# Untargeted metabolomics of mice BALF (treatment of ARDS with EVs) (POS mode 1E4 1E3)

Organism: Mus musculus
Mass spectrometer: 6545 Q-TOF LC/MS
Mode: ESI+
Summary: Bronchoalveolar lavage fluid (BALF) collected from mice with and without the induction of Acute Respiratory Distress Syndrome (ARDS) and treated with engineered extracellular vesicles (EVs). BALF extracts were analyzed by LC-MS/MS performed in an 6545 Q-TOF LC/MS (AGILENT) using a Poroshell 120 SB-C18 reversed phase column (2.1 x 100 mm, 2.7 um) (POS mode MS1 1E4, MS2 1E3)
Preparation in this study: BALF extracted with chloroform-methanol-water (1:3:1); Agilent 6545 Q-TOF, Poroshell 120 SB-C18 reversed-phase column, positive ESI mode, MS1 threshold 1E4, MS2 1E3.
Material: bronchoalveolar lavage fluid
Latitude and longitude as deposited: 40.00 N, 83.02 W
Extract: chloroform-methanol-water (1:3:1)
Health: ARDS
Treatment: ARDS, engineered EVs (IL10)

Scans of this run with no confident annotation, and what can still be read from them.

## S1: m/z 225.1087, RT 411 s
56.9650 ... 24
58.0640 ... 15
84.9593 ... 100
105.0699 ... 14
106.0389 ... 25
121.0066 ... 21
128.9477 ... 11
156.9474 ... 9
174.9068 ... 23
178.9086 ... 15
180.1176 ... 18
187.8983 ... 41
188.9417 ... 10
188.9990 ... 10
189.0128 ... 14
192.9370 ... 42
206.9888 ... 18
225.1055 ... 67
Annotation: No annotation.

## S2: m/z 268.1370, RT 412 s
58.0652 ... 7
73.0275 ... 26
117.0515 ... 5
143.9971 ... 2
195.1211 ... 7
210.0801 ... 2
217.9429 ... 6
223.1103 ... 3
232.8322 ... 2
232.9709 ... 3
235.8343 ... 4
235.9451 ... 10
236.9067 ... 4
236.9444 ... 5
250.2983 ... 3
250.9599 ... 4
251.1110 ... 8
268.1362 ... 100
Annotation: Precursor loses NH3 to 251.1110.

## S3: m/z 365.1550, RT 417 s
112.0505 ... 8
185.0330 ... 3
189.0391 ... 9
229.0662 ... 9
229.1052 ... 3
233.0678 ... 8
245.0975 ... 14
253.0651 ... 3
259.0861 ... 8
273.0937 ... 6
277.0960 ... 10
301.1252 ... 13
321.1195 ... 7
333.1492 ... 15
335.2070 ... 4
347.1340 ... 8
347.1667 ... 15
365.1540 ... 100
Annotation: Best ion formula, uncertain: C14H30KO8+. Another ion of the same compound would help confirm this.

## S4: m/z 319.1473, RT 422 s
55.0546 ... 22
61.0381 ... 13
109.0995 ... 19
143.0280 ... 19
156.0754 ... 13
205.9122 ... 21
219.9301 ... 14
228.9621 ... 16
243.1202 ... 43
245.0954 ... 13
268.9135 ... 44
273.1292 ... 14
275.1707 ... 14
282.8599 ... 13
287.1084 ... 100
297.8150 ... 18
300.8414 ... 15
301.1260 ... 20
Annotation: No annotation.

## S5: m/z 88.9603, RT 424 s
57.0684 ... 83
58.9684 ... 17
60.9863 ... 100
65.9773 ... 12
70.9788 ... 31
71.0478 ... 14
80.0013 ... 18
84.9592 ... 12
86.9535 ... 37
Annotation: Reads as inorganic or metal-containing ion. Estimated probability 0.80.

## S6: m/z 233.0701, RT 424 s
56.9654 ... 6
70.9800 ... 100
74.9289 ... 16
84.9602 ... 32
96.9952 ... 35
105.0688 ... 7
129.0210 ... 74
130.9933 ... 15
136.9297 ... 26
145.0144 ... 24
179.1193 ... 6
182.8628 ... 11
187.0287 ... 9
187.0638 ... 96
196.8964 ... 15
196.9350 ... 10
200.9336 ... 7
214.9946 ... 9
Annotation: Precursor loses CH2O2 to 187.0638.

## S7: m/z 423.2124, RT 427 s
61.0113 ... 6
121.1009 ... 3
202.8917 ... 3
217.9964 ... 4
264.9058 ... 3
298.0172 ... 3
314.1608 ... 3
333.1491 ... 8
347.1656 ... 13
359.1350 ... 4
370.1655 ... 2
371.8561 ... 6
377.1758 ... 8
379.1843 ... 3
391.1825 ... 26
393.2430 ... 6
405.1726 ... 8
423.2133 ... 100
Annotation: No annotation.

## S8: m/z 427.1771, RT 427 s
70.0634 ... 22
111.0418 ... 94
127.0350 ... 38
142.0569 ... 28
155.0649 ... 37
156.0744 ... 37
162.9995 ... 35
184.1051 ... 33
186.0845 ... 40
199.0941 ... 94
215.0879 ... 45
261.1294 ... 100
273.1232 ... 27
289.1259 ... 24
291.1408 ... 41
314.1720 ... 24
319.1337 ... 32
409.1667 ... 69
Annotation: Precursor loses H2O to 409.1667.

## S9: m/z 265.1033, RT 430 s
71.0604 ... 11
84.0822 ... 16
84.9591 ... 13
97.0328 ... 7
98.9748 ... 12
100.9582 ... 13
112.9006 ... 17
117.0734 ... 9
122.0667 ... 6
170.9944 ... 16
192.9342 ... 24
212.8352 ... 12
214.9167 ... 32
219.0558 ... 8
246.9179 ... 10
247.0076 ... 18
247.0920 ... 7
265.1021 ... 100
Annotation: Precursor loses H2O to 247.0920.

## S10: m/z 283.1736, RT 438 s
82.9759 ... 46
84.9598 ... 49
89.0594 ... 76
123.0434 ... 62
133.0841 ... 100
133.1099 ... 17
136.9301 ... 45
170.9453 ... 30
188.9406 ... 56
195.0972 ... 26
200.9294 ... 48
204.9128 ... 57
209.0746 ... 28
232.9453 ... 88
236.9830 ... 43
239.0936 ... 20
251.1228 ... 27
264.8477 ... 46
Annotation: Best ion formula, uncertain: C12H27O7+. Some main peaks are unassigned, so the spectrum may be mixed.

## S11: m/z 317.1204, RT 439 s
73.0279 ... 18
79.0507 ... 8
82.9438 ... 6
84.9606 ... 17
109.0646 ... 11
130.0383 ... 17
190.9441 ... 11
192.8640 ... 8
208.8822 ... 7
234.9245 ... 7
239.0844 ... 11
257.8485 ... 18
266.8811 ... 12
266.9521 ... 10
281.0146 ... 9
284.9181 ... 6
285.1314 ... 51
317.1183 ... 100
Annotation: Unknown.

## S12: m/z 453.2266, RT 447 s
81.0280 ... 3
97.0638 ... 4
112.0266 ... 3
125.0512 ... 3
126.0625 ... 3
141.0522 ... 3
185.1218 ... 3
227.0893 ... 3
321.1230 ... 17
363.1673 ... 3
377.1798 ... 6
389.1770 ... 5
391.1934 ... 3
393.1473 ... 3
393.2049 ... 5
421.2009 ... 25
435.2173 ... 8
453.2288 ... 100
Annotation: Precursor loses CH4O to 421.2009, C2H4O2 to 393.2049.

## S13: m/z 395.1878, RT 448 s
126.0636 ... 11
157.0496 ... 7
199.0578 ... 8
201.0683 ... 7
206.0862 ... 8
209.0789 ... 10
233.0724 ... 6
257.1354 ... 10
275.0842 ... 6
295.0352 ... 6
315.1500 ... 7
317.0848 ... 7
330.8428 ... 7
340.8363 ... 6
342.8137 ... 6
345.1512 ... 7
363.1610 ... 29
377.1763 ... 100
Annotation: Precursor loses H2O to 377.1763, CH4O to 363.1610.

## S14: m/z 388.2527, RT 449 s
73.0648 ... 4
89.0593 ... 100 "C4H9O2+"
133.0852 ... 69 "C6H13O3+"
177.1113 ... 16 "C8H17O4+"
221.1429 ... 4
316.8487 ... 3
371.2271 ... 14 "C16H35O9+ loss of NH3"
Annotation: [M+NH4]+ of C16H34O9, probably Octaethylene glycol, OCCOCCOCCOCCOCCOCCOCCOCCO. Likely class: Organooxygen compounds. Estimated probability 0.89.
Chance of each structure for C16H34O9 [M+NH4]+: Octaethylene glycol, OCCOCCOCCOCCOCCOCCOCCOCCO (0.89); not listed (0.11)

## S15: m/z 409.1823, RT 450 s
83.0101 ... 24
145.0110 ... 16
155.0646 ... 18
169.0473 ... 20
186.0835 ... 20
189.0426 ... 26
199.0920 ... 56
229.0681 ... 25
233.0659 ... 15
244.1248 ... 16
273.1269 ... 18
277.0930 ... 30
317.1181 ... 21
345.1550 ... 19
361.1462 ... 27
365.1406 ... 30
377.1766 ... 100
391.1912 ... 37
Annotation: Ion formula C16H34KO9+; adduct and structure open. Another ion of the same compound would help confirm this.

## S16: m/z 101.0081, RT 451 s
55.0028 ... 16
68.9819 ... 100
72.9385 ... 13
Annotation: Reads as inorganic or metal-containing ion. Estimated probability 0.80.

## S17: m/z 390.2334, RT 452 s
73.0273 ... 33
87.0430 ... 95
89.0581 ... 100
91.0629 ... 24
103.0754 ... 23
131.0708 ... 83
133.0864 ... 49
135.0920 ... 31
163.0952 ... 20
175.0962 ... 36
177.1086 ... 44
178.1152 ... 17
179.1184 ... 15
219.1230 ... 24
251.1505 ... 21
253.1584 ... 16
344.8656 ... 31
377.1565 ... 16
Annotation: No confident match or formula.

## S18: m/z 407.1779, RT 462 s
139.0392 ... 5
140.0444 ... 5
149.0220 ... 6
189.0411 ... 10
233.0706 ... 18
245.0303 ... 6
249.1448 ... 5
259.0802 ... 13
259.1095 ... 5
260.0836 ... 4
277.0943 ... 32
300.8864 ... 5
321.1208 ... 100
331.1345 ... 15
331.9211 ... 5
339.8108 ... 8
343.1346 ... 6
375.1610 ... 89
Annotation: Not annotated.

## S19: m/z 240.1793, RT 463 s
59.0479 ... 86 "C3H7O+"
89.0593 ... 12 "C4H9O2+"
100.9344 ... 6
103.0741 ... 100 "C5H11O2+"
116.9283 ... 15
147.0997 ... 17
154.1186 ... 8
161.9637 ... 12
164.9414 ... 12
168.9461 ... 7
190.9592 ... 5
222.0719 ... 11
Annotation: [M+NH4]+ of C10H22O5, probably Tetraglyme, COCCOCCOCCOCCOC. Likely class: Organooxygen compounds. A better scan would help confirm this. Estimated probability 0.89.
Chance of each structure for C10H22O5 [M+NH4]+: Tetraglyme, COCCOCCOCCOCCOC (0.89); not listed (0.11)

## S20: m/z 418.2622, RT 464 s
73.0655 ... 5
87.0434 ... 100 "C4H7O2+"
89.0582 ... 12
113.0587 ... 5 "C6H9O2+"
131.0706 ... 18 "C6H11O3+"
133.0846 ... 8 "C6H13O3+"
157.0864 ... 4
175.0961 ... 11 "C8H15O4+"
188.0685 ... 4
219.1215 ... 7 "C10H19O5+"
263.1473 ... 4
349.9017 ... 4
367.8015 ... 6
368.2213 ... 3
377.0233 ... 4
Annotation: Likely formula C17H36O10 ([M+NH4]+, ion C17H40NO10+). Estimated probability 0.75.
Chance of each structure for C17H36O10 [M+NH4]+: COC(O)COCCOCCOCCOCCOCCOCCOCCO (0.17); not listed (0.83)

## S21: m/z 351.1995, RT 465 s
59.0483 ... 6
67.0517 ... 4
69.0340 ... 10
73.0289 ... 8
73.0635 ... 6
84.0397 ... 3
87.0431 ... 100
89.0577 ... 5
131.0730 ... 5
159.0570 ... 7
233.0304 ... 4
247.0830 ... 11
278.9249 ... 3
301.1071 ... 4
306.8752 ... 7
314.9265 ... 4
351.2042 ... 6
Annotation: Candidate ion formulas, none certain: C16H31O8+ 0.44.

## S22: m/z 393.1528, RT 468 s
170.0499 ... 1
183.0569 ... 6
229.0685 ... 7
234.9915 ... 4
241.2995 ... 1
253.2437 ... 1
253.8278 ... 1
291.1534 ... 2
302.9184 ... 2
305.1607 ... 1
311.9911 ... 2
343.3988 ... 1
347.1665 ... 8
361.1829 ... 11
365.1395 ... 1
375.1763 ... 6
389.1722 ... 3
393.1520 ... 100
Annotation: Best ion formula, uncertain: C15H30KO9+. Another ion of the same compound would help confirm this.

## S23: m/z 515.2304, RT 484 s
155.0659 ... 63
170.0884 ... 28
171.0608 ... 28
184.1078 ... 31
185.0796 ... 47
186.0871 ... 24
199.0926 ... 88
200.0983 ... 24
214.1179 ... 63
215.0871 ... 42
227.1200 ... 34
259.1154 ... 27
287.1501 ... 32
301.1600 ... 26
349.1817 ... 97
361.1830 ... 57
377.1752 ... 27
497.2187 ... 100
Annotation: Precursor loses H2O to 497.2187.

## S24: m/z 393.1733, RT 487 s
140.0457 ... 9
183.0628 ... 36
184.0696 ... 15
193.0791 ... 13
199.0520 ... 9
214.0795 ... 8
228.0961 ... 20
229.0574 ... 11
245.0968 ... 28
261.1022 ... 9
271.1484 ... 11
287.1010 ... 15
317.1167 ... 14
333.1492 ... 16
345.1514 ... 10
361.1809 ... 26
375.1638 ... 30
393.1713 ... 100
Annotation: Candidate ion formulas, none certain: C16H26N4NaO6+ 0.15.

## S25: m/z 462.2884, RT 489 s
55.0550 ... 6
59.0485 ... 5 "C3H7O+"
73.0276 ... 5 "C3H5O2+"
87.0440 ... 100 "C4H7O2+"
89.0583 ... 14 "C4H9O2+"
95.0503 ... 6
113.0590 ... 21 "C6H9O2+"
123.0805 ... 4 "C8H11O+"
131.0692 ... 12 "C6H11O3+"
133.0848 ... 8 "C6H13O3+"
157.0852 ... 10 "C8H13O3+"
175.0951 ... 5 "C8H15O4+"
177.1107 ... 11 "C8H17O4+"
222.1462 ... 4
243.1207 ... 5 "C12H19O5+"
256.1266 ... 4
320.1230 ... 5
419.9426 ... 4
Annotation: Likely formula C19H40O11 ([M+NH4]+, ion C19H44NO11+). Likely class: Organooxygen compounds. Estimated probability 0.72.
Chance of each structure for C19H40O11 [M+NH4]+: COC(O)COCCOCCOCCOCCOCCOCCOCCOCCO (0.18); OCCOCCOCCOCCOCCOCCOCCOCCOCCOCO (0.05); not listed (0.77)
